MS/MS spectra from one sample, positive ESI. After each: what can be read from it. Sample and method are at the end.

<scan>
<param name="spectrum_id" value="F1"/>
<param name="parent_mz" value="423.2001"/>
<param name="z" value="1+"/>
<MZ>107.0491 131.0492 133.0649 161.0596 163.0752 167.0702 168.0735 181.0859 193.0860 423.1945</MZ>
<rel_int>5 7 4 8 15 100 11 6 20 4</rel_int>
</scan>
[M+H]+ of C22H30O8; best candidate, uncertain: 5,5'-Dimethoxysecoisolariciresinol, COc1cc(CC(CO)C(CO)Cc2cc(OC)c(O)c(OC)c2)cc(OC)c1O. Likely class: Dibenzylbutane lignans. Estimated probability 0.56. RT 2.6 min.
Possible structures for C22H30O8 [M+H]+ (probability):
- 5,5'-Dimethoxysecoisolariciresinol, COc1cc(CC(CO)C(CO)Cc2cc(OC)c(O)c(OC)c2)cc(OC)c1O (0.56)
- COc1cc(CC(O)C(O)CC(O)CCc2cc(OC)c(O)c(OC)c2)ccc1O (0.04)
- other (0.40)
Peak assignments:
- 193.0860 C11H13O3+
- 181.0859 C10H13O3+
- 167.0702 C9H11O3+
- 163.0752 C10H11O2+
- 161.0596 C10H9O2+
- 133.0649 C9H9O+
- 131.0492 C9H7O+
- 107.0491 C7H7O+

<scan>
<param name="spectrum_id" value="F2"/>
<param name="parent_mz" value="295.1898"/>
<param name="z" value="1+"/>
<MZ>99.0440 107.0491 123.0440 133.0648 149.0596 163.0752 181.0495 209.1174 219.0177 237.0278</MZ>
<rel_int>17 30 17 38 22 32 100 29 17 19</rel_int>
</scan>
C17H27O4+; most likely C17H26O4 as [M+H]+. No structure assigned. Estimated probability 0.85. RT 2.5 min.
Possible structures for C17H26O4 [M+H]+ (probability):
- 6-Gingerol, CCCCCC(O)CC(=O)CCc1ccc(O)c(OC)c1 (0.14)
- other (0.86)
Peak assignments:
- 209.1174 C12H17O3+ loss of C5H10O
- 181.0495 C9H9O4+
- 163.0752 C10H11O2+
- 149.0596 C9H9O2+
- 133.0648 C9H9O+
- 123.0440 C7H7O2+
- 107.0491 C7H7O+
- 99.0440 C5H7O2+

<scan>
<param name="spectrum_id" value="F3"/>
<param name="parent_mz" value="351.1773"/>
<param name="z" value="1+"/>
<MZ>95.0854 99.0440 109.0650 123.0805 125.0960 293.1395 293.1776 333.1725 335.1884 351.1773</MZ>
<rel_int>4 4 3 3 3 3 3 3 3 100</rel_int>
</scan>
C19H27O6+; most likely C19H26O6 as [M+H]+. No structure assigned. Estimated probability 0.73. RT 2.6 min.
Peak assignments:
- 351.1773 precursor
- 293.1395 C16H21O5+ loss of C3H6O
- 109.0650 C7H9O+
- 99.0440 C5H7O2+
- 95.0854 C7H11+

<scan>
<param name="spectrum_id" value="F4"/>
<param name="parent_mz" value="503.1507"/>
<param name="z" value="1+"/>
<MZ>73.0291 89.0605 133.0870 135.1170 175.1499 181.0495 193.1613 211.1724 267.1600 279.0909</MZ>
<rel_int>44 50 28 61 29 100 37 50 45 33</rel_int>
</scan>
C23H28NaO11+; most likely C23H28O11 as [M+Na]+. No structure assigned. This ion alone may not settle the call. Estimated probability 0.71. RT 2.5 min.
Peak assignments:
- 267.1600 C15H23O4+
- 181.0495 C9H9O4+
- 135.1170 C10H15+
- 89.0605 C4H9O2+
- 73.0291 C3H5O2+

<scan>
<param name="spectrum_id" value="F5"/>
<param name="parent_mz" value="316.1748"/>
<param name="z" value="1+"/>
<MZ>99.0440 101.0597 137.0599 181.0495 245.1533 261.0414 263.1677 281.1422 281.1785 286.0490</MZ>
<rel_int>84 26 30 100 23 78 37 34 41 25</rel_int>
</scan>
C15H26NO6+; most likely C15H22O6 as [M+NH4]+. No structure assigned. RT 2.5 min.

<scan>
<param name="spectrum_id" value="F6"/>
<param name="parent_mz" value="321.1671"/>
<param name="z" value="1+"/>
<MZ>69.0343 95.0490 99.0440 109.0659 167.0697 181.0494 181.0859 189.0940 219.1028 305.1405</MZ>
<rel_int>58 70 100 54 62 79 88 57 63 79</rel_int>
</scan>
Fragments with one fitting formula: 109.0659 C7H9O+, 69.0343 C4H5O+. No formula scored well. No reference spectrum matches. RT 2.5 min.

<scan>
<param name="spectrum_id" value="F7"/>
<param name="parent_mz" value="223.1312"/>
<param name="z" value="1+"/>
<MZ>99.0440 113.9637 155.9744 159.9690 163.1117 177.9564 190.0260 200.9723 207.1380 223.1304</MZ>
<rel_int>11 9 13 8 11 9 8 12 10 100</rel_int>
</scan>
Reads as inorganic or metal-containing ion. This scan alone may not settle the call. Estimated probability 0.78. RT 2.5 min.

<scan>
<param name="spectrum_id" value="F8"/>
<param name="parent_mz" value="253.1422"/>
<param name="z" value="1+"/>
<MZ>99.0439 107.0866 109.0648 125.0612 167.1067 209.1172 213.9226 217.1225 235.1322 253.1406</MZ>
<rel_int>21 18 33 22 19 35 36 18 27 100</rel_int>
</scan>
Losses from the precursor: H2O to 235.1322. No formula scored well. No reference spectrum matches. RT 2.5 min.

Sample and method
Sample origin: Homo sapiens
Instrument: Q Exactive
Study design: Untargeted metabolomics of human plasma and stool samples to study the effect of sleep and circadian disruption. Runs include plasma and stool samples plus solvent blanks, methanol QC and standard mix runs.
Preparation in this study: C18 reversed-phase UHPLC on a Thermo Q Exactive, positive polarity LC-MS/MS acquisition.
Run details: material: feces; method: C18 RP-UHPLC, positive mode, Q Exactive
Project: ONR HumanStudy
